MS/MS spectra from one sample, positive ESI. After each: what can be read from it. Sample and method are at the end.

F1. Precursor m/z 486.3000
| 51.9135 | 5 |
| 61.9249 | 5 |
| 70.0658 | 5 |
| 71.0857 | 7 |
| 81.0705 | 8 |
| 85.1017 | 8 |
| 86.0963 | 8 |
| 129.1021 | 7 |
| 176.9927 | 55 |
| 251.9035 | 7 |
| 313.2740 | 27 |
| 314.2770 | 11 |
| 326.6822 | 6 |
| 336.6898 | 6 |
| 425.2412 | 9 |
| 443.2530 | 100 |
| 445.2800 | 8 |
Low-mass fragments fit 129.1021 C6H13N2O+, 86.0963 C5H12N+, 85.1017 C6H13+, 81.0705 C6H9+, 71.0857 C5H11+, 70.0658 C4H8N+. RT = 6.6 min

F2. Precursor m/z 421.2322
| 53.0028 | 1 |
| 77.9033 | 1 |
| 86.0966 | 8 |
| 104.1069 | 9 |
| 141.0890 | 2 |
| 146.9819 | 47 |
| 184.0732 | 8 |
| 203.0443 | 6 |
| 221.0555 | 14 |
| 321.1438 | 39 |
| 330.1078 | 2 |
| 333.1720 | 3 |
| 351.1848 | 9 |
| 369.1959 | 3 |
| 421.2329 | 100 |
Low-mass fragments fit 104.1069 C5H14NO+, 86.0966 C5H12N+. Possible markers: 104.1069 (choline). RT = 6.6 min

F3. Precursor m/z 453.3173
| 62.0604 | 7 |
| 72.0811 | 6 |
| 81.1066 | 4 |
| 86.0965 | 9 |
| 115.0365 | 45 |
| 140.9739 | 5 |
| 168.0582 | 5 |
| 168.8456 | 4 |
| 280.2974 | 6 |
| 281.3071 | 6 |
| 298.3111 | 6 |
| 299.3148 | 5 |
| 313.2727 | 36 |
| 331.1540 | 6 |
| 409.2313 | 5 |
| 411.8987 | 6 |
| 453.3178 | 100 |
Low-mass fragments fit 86.0965 C5H12N+, 72.0811 C4H10N+, 62.0604 C2H8NO+. Possible markers: 86.0965 (leucine or isoleucine immonium). RT = 6.6 min

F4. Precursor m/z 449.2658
| 57.0340 | 19 | C3H5O+
| 57.0704 | 27 | C4H9+
| 67.0546 | 7 | C5H7+
| 69.0702 | 6 | C5H9+
| 71.0858 | 23 | C5H11+
| 81.0701 | 14 | C6H9+
| 83.0857 | 10 | C6H11+
| 85.1013 | 16 | C6H13+
| 95.0856 | 21 | C7H11+
| 98.9842 | 42 | H4O4P+
| 109.1012 | 10 | C8H13+
| 136.9999 | 79 | C3H6O4P+
| 155.0105 | 100 | C3H8O5P+
| 193.0261 | 14 | C6H10O5P+
| 211.0367 | 15 | C6H12O6P+
| 313.2734 | 56 | C19H37O3+
| 314.2767 | 6 |
| 449.2663 | 35 | C22H42O7P+ precursor
C22H42O7P+; most likely C22H41O7P as [M+H]+. No structure assigned. Another ion of the same compound would help confirm this. RT = 6.6 min

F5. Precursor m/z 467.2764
| 57.0340 | 6 | C3H5O+
| 57.0704 | 27 | C4H9+
| 67.0546 | 5 | C5H7+
| 69.0702 | 6 | C5H9+
| 71.0858 | 23 | C5H11+
| 81.0701 | 11 | C6H9+
| 83.0857 | 10 | C6H11+
| 85.1013 | 15 | C6H13+
| 95.0855 | 19 | C7H11+
| 97.1012 | 5 | C7H13+
| 98.9842 | 19 | H4O4P+
| 109.1012 | 9 | C8H13+
| 137.0000 | 6 | C3H6O4P+
| 155.0105 | 62 | C3H8O5P+
| 239.2368 | 5 | C16H31O+
| 313.2734 | 100 | C19H37O3+
| 314.2767 | 10 |
| 449.2666 | 9 | C22H42O7P+
Best ion formula, uncertain: C22H44O8P+. Likely class: Glycerophospholipids. RT = 6.6 min

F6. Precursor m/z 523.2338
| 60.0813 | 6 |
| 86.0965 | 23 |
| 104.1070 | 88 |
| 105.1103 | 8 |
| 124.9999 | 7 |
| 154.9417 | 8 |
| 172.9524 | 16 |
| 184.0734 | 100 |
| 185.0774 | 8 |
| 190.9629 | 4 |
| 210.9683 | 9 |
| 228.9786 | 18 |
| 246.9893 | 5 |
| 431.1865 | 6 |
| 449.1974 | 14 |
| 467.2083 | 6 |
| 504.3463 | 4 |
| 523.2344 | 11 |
Low-mass fragments fit 104.1070 C5H14NO+, 86.0965 C5H12N+, 60.0813 C3H10N+. Possible markers: 104.1070 (choline). RT = 6.6 min

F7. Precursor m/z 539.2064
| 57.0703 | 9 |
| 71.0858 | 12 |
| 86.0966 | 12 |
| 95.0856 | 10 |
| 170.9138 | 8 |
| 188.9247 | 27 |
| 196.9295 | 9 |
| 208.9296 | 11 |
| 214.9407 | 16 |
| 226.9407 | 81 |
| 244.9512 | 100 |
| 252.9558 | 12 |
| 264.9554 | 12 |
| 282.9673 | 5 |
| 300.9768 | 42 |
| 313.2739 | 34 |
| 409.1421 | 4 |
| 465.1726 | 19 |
Low-mass fragments fit 95.0856 C7H11+, 86.0966 C5H12N+, 71.0858 C5H11+, 57.0703 C4H9+. RT = 6.6 min

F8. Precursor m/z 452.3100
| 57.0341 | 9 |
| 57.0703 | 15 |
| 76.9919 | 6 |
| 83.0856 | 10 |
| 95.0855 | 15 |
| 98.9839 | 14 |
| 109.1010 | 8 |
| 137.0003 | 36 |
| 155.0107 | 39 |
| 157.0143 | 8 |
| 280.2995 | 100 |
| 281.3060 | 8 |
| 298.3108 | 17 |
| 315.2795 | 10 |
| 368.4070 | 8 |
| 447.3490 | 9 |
Low-mass fragments fit 109.1010 C8H13+, 95.0855 C7H11+, 83.0856 C6H11+, 57.0703 C4H9+, 57.0341 C3H5O+. RT = 6.6 min

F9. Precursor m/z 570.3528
| 55.0546 | 1 |
| 70.0653 | 2 |
| 72.0809 | 2 |
| 81.0701 | 2 |
| 84.0809 | 2 |
| 86.0966 | 25 | C5H12N+
| 95.0855 | 2 |
| 104.1071 | 100 | C5H14NO+
| 110.0713 | 2 |
| 141.8492 | 1 |
| 146.9818 | 16 | C2H5NaO4P+
| 329.7784 | 1 |
| 365.3062 | 2 |
| 416.9593 | 2 |
| 511.2819 | 24 | C25H45NaO7P+
| 512.2818 | 2 |
| 558.2928 | 2 |
| 570.3545 | 5 | C28H54NNaO7P+ precursor
A weak lead: LPC 20:2, C28H54NO7P, [M+Na]+. RT = 6.6 min

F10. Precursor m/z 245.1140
| 57.0704 | 17 | C4H9+
| 59.9907 | 10 | CH2NS+
| 74.0060 | 2 | C2H4NS+
| 81.0702 | 2 | C6H9+
| 89.0419 | 2 | C4H9S+
| 107.0853 | 2 | C8H11+
| 109.1010 | 2 | C8H13+
| 116.0529 | 36 | C5H10NS+
| 128.1431 | 2 | C8H18N+
| 133.1020 | 2 | C10H13+
| 135.1165 | 2 | C10H15+
| 147.1156 | 2 |
| 161.1322 | 3 |
| 168.9119 | 2 |
| 172.1152 | 18 | C9H18NS+
| 189.0511 | 8 | C7H13N2S2+
| 204.0875 | 15 | C9H18NS2+
| 245.1144 | 100 | C11H21N2S2+ precursor
Best ion formula, uncertain: C11H21N2S2+. RT = 6.7 min

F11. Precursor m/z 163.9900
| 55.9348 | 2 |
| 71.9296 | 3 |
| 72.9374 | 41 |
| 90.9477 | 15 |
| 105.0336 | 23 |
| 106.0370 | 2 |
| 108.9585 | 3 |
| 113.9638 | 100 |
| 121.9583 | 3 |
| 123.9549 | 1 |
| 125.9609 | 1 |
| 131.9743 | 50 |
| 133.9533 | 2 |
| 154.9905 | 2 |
Reads as inorganic or metal-containing ion. RT = 6.7 min

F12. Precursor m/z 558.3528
| 59.0885 | 3 |
| 70.0654 | 4 |
| 86.0966 | 28 | C5H12N+
| 104.1070 | 100 | C5H14NO+
| 110.0718 | 3 |
| 129.1028 | 4 |
| 146.9818 | 17 | C2H5NaO4P+
| 160.0904 | 3 |
| 414.6666 | 4 |
| 499.2794 | 26 | C24H45NaO7P+
| 505.1864 | 3 |
| 529.3266 | 4 |
| 536.5979 | 3 |
| 552.0609 | 4 |
| 558.3550 | 4 | C27H54NNaO7P+ precursor
A weak lead: LPC 19:1, C27H54NO7P, [M+Na]+. RT = 6.7 min

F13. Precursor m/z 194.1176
| 58.0656 | 22 | C3H8N+
| 58.9607 | 1 |
| 60.0259 | 1 |
| 84.9597 | 2 |
| 107.0492 | 2 |
| 109.9584 | 2 |
| 119.0860 | 1 |
| 131.9212 | 1 |
| 135.0441 | 72 | C8H7O2+
| 136.0475 | 2 |
| 170.9132 | 2 |
| 173.8558 | 1 |
| 188.9245 | 6 |
| 194.1176 | 100 | C11H16NO2+ precursor
[M]+ of C11H16NO2; best candidate, uncertain: (4-carboxyphenyl)methyl-trimethylazanium, C[N+](C)(C)Cc1ccc(C(=O)O)cc1. RT = 6.7 min.
Chance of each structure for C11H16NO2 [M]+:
  57% (4-carboxyphenyl)methyl-trimethylazanium, C[N+](C)(C)Cc1ccc(C(=O)O)cc1
  6% (3-carboxyphenyl)methyl-trimethylazanium, C[N+](C)(C)Cc1cccc(C(=O)O)c1
  37% other

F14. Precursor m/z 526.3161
| 57.0339 | 8 | C3H5O+
| 57.0704 | 23 | C4H9+
| 67.0547 | 3 |
| 69.0703 | 7 | C5H9+
| 71.0859 | 21 | C5H11+
| 81.0702 | 9 | C6H9+
| 83.0856 | 4 |
| 85.1012 | 13 | C6H13+
| 88.0394 | 11 | C3H6NO2+
| 89.0596 | 3 |
| 95.0856 | 11 | C7H11+
| 97.1012 | 8 | C7H13+
| 106.0502 | 4 |
| 109.1013 | 9 | C8H13+
| 155.0103 | 6 | C3H8O5P+
| 341.3053 | 100 | C21H41O3+
| 342.3077 | 12 |
| 354.3037 | 3 |
Probably LPS 18:0, C24H48NO9P, as [M+H]+. RT = 6.7 min

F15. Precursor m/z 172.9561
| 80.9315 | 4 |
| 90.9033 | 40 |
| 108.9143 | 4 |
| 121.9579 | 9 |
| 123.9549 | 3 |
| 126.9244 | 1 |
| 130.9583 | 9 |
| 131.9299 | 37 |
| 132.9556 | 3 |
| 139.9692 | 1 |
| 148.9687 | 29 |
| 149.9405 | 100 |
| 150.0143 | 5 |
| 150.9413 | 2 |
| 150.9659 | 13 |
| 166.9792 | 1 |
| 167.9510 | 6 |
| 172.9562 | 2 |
Reads as inorganic or metal-containing ion. RT = 6.7 min

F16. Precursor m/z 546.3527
| 57.0340 | 2 |
| 57.0704 | 17 | C4H9+
| 71.0860 | 12 | C5H11+
| 81.0703 | 3 |
| 84.0811 | 2 |
| 85.1014 | 2 |
| 86.0967 | 43 | C5H12N+
| 91.9285 | 2 |
| 95.0858 | 10 | C7H11+
| 104.1073 | 27 | C5H14NO+
| 145.0195 | 2 |
| 146.9819 | 100 | C2H5NaO4P+
| 184.0740 | 3 |
| 341.3056 | 35 | C21H41O3+
| 487.2792 | 38 | C23H45NaO7P+
| 488.2850 | 3 |
| 516.3449 | 2 |
| 546.3525 | 11 | C26H54NNaO7P+ precursor
C26H54NNaO7P+; most likely C26H54NO7P as [M+Na]+. No structure assigned. Likely class: Glycerophospholipids. RT = 6.7 min

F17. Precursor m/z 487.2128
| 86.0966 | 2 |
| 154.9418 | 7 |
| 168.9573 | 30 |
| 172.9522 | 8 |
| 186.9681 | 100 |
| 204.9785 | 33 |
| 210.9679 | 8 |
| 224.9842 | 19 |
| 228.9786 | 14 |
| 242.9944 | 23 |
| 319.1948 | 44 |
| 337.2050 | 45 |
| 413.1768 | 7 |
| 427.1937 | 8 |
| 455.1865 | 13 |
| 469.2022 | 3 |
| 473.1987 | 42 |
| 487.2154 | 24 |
Candidate ion formulas, none certain: C25H36NaO6S+ (score 0.12, explains 93%). Mass differences fit CH4O to 455.1865. RT = 6.8 min

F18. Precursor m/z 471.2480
| 55.0549 | 3 | C4H7+
| 67.0547 | 6 | C5H7+
| 69.0703 | 5 | C5H9+
| 81.0701 | 9 | C6H9+
| 83.0857 | 3 | C6H11+
| 93.0700 | 4 | C7H9+
| 95.0856 | 7 | C7H11+
| 107.0857 | 2 | C8H11+
| 109.1012 | 3 | C8H13+
| 134.9819 | 54 | CH5NaO4P+
| 176.9930 | 3 | C3H7NaO5P+
| 209.0190 | 11 | C4H11NaO6P+
| 337.2739 | 13 | C21H37O3+
| 359.2562 | 3 | C21H36NaO3+
| 377.2672 | 8 | C21H38NaO4+
| 439.2208 | 4 | C21H37NaO6P+
| 453.2381 | 5 | C22H39NaO6P+
| 471.2487 | 100 | C22H41NaO7P+ precursor
Tentatively CCCCCC=CCC=CCCCCCCCC(=O)OCC(O)COP(=O)(O)OC or a related isomer (C22H41O7P, [M+Na]+). Likely class: Glycerophospholipids. RT = 6.8 min.
Chance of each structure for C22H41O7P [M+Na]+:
  56% CCCCCC=CCC=CCCCCCCCC(=O)OCC(O)COP(=O)(O)OC
  4% CCCCCC=CCC=CCCCCCCCC(=O)OC(CO)COP(=O)(O)OC (in silico)
  40% other

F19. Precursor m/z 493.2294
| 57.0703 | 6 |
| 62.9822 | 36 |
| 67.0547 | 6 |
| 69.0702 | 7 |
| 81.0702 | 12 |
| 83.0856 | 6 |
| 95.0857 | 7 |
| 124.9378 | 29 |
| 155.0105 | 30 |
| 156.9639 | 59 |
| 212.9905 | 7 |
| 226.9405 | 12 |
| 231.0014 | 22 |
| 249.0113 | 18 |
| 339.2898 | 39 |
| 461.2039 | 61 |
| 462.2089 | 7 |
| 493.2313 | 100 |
Mass differences fit CH4O to 461.2039. Low-mass fragments fit 95.0857 C7H11+, 83.0856 C6H11+, 81.0702 C6H9+, 69.0702 C5H9+, 67.0547 C5H7+, 57.0703 C4H9+. RT = 6.8 min

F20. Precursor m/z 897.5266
| 67.0548 | 2 |
| 69.0702 | 3 |
| 81.0700 | 5 | C6H9+
| 86.0965 | 2 |
| 93.0703 | 2 |
| 95.0858 | 8 | C7H11+
| 109.1011 | 3 |
| 113.0000 | 33 | CH6O4P+
| 120.0809 | 2 |
| 121.1014 | 3 |
| 169.0263 | 100 | C4H10O5P+
| 187.0375 | 4 |
| 245.2274 | 3 |
| 263.2379 | 6 | C18H31O+
| 337.2731 | 23 | C21H37O3+
| 338.2791 | 2 |
| 576.6191 | 2 |
| 844.7787 | 2 |
C44H83O14P2+; most likely C22H41O7P as [2M+H]+. No structure assigned. Another ion of the same compound would help confirm this. RT = 6.8 min

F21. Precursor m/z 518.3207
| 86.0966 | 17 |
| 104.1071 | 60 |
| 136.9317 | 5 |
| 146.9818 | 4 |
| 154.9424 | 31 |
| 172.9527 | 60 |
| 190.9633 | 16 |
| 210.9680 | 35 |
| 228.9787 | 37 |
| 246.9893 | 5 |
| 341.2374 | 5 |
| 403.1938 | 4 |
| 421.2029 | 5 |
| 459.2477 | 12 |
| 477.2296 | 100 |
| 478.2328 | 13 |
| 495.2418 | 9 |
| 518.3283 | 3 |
The ion is C24H50NNaO7P+. A better scan would help confirm this. Much of the strong signal is not assigned to this ion. RT = 6.8 min

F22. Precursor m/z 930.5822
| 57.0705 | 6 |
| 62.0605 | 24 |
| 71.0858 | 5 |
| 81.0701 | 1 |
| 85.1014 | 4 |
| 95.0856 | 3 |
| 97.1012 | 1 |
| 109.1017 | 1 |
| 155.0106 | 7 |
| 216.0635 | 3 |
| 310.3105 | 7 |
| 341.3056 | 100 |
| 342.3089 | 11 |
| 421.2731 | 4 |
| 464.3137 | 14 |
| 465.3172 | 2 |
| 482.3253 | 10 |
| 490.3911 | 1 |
Low-mass fragments fit 62.0605 C2H8NO+, 57.0705 C4H9+. RT = 6.8 min

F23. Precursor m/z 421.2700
| 55.0547 | 1 |
| 57.0704 | 21 | C4H9+
| 67.0546 | 6 | C5H7+
| 69.0702 | 5 | C5H9+
| 71.0859 | 19 | C5H11+
| 81.0702 | 12 | C6H9+
| 83.0857 | 9 | C6H11+
| 85.1013 | 13 | C6H13+
| 91.9311 | 1 |
| 95.0856 | 19 | C7H11+
| 97.1013 | 11 | C7H13+
| 98.9843 | 28 | H4O4P+
| 109.1013 | 10 | C8H13+
| 111.1170 | 5 | C8H15+
| 123.1167 | 6 | C9H15+
| 137.1329 | 3 |
| 155.0105 | 100 | C3H8O5P+
| 267.2694 | 2 |
Best ion formula, uncertain: C21H42O6P+. Likely class: Glycerophospholipids. RT = 6.8 min.
Chance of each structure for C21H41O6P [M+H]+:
  41% CPA(18:0/0:0), CCCCCCCCCCCCCCCCCC(=O)OCC1COP(=O)(O)O1
  59% other

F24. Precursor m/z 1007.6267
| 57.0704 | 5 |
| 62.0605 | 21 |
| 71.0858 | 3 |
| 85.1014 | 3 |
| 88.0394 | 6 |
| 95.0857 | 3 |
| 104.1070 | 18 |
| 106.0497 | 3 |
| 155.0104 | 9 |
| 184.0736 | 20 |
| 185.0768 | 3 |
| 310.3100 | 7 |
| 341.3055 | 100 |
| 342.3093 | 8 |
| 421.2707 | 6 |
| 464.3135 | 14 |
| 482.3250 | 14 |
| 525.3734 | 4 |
Low-mass fragments fit 104.1070 C5H14NO+, 88.0394 C3H6NO2+, 62.0605 C2H8NO+. Possible markers: 104.1070 (choline). RT = 6.9 min

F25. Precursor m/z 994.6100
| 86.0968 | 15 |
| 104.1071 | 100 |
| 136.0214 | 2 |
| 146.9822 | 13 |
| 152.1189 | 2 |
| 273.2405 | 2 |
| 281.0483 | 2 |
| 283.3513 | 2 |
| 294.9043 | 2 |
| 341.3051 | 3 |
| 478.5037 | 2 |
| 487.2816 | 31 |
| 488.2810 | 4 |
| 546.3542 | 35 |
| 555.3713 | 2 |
Low-mass fragments fit 104.1071 C5H14NO+, 86.0968 C5H12N+. Possible markers: 104.1071 (choline). RT = 6.9 min

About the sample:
Organism or sample type: Mus musculus
Mass spectrometer: Q Exactive
Material: duodenum
Method: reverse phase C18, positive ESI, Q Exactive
Extract: methanol-water (1:1)
Study: ABX 3D Mouse Plates 1-16
